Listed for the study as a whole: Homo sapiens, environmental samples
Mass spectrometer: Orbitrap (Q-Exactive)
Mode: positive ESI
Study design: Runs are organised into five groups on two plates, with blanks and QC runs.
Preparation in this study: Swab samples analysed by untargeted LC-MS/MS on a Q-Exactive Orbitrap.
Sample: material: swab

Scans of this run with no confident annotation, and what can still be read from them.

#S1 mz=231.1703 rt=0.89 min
strong (>30%): 86.097 [C5H12N+ (loss of C6H11NO3)]
medium (5-30%): 231.170 [C11H23N2O3+ precursor] 132.102 [C6H14NO2+ (loss of C5H9NO)] 185.165 [C10H21N2O+ (loss of CH2O2)] 87.100
weak (<5%): 118.086
Which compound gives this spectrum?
Ion C11H23N2O3+, likely [M+H]+ of C11H22N2O3; structure open. (p = 0.99).
Ranked candidates for C11H22N2O3 [M+H]+: CCCCNCC(=O)NC(C(=O)O)C(C)C: 30%; Leucylvaline, CC(C)CC(N)C(=O)NC(C(=O)O)C(C)C: 12%; H-Ile-Val-OH, CCC(C)C(N)C(=O)NC(C(=O)O)C(C)C: 7%; Valylleucine, CC(C)CC(NC(=O)C(N)C(C)C)C(=O)O: 4%; not listed: 47%

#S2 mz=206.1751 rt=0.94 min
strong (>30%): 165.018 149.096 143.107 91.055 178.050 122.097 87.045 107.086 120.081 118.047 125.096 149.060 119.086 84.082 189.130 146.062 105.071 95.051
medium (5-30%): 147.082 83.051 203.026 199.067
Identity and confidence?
Tentative composition C10H24NO3+. Some main peaks are unassigned, so the spectrum may be mixed.

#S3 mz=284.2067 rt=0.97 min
strong (>30%): 239.149 [C10H23O6+ (loss of C2H7N)] 89.060 [C4H9O2+ (loss of C8H21NO4)] 133.086 [C6H13O3+ (loss of C6H17NO3)]
medium (5-30%): 240.152 116.071 177.112 173.092 152.057
weak (<5%): 151.097 [C6H15O4+ (loss of C6H15NO2)] 134.089 195.123 [C8H19O5+ (loss of C4H11NO)] 86.097 90.063
What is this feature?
[M+NH4]+ of C12H26O6; best candidate, uncertain: 3,6,9,12,15-Pentaoxaheptadecan-1-ol, CCOCCOCCOCCOCCOCCO. Likely class: Organooxygen compounds. (p = 0.54).
Ranked candidates for C12H26O6 [M+NH4]+: 3,6,9,12,15-Pentaoxaheptadecan-1-ol, CCOCCOCCOCCOCCOCCO: 54%; not listed: 46%

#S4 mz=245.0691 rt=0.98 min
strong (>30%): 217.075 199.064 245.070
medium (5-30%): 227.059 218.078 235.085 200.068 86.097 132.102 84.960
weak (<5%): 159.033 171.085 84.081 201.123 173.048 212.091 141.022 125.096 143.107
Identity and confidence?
Reads as metal adduct ion. (p = 0.85)

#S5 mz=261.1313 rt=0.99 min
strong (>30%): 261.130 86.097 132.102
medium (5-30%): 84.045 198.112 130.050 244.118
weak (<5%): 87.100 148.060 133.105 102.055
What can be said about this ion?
Reads as inorganic or metal-containing ion. A better scan would help confirm this. (p = 0.75)

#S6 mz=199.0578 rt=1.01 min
strong (>30%): 140.047 [C7H8O3+•]
medium (5-30%): 95.050 [C6H7O+ (loss of CH5NaO4)] 155.070 123.044 [C7H7O2+ (loss of H5NaO3)] 164.070 171.085 141.052 181.050
weak (<5%): 153.091 136.076 109.065 97.029 86.061 139.075
Identity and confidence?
Tentative composition C7H12NaO5+. The call may need more than this one scan. (p = 0.74)

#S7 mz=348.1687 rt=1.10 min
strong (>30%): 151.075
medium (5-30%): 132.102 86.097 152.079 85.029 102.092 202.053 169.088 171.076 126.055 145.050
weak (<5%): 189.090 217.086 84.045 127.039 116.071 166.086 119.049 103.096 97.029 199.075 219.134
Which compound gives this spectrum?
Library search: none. No formula scored well. By mass alone: 171.076 C7H11N2O3+, 132.102 C6H14NO2+, 126.055 C6H8NO2+, 102.092 C5H12NO+, 86.097 C5H12N+, 85.029 C4H5O2+. Often a marker: 86.097 (leucine or isoleucine immonium); isomers are possible.

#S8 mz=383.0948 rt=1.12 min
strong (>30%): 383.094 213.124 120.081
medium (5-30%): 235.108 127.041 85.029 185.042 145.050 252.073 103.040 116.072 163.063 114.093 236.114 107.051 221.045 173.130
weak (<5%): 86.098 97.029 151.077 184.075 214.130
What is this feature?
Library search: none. No formula scored well. By mass alone: 120.081 C8H10N+, 85.029 C4H5O2+. Often a marker: 120.081 (phenylalanine immonium); isomers are possible.

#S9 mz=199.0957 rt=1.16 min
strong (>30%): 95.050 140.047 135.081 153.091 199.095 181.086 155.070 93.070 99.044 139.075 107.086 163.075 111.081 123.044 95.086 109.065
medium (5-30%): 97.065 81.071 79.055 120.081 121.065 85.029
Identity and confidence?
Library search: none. No formula scored well. Precursor loses H2O to 181.086, CH2O2 to 153.091, C2H4O2 to 139.075, CH2O2 + H2O to 135.081. By mass alone: 155.070 C8H11O3+, 135.081 C9H11O+, 123.044 C7H7O2+, 121.065 C8H9O+, 120.081 C8H10N+, 111.081 C7H11O+, 109.065 C7H9O+, 107.086 C8H11+, 99.044 C5H7O2+, 97.065 C6H9O+, 95.086 C7H11+, 95.050 C6H7O+, 93.070 C7H9+, 85.029 C4H5O2+, 81.071 C6H9+, 79.055 C6H7+. Often a marker: 120.081 (phenylalanine immonium); isomers are possible.

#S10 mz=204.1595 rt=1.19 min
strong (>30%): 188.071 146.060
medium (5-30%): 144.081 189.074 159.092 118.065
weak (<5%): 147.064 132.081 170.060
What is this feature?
Tentative composition C10H22NO3+. A better scan would help confirm this. Some main peaks are unassigned, so the spectrum may be mixed.

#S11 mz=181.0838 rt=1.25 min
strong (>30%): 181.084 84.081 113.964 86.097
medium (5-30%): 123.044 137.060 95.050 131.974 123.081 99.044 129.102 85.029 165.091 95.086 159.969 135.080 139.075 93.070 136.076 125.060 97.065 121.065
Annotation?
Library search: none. No formula scored well. By mass alone: 136.076 C8H10NO+, 125.060 C7H9O2+, 123.044 C7H7O2+, 99.044 C5H7O2+, 97.065 C6H9O+, 95.086 C7H11+, 85.029 C4H5O2+. Often a marker: 136.076 (tyrosine immonium); isomers are possible.

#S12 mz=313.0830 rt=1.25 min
strong (>30%): 215.139 184.040 [C6H11NNaO2S+ (loss of C5H7NO3)]
medium (5-30%): 152.032 [C5H7NNaO3+ (loss of C6H11NO2S)] 116.071 [C5H10NO2+ (loss of C6H8NNaO3S)] 149.060 [C9H9O2+ (loss of C2H9N2NaO3S)] 167.014 197.128 [C10H17N2O2+ (loss of CHNaO3S)] 169.133 [C9H17N2O+ (loss of C2HNaO4S)] 295.073 [C11H16N2NaO4S+ (loss of H2O)] 171.149 151.039 [C8H7O3+ (loss of C3H11N2NaO2S)]
weak (<5%): 86.097 [C5H12N+] 199.144 216.143 249.124 105.034 215.110 110.073 185.046 84.046
Annotation?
Composition C11H18N2NaO5S+; not identified further. Another ion of the same compound would help confirm this. (p = 0.98)

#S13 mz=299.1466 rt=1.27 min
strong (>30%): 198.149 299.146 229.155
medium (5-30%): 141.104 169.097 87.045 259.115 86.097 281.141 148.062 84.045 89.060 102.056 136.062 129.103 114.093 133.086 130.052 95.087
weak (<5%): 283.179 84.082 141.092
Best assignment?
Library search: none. No formula scored well. By mass alone: 169.097 C8H13N2O2+, 133.086 C6H13O3+, 129.103 C6H13N2O+, 89.060 C4H9O2+, 87.045 C4H7O2+, 86.097 C5H12N+, 84.045 C4H6NO+.

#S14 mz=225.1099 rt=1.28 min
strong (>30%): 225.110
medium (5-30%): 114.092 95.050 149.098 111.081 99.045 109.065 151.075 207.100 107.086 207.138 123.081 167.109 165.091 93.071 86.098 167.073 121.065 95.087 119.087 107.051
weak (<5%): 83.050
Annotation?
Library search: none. No formula scored well. Precursor loses H2O to 207.100. By mass alone: 114.092 C6H12NO+, 111.081 C7H11O+, 99.045 C5H7O2+, 83.050 C5H7O+.

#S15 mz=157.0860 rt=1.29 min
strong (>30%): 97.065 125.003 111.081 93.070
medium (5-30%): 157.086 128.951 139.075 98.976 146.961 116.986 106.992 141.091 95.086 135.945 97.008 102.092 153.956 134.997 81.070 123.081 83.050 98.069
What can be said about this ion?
Composition C8H13O3+; not identified further. A better scan would help confirm this.
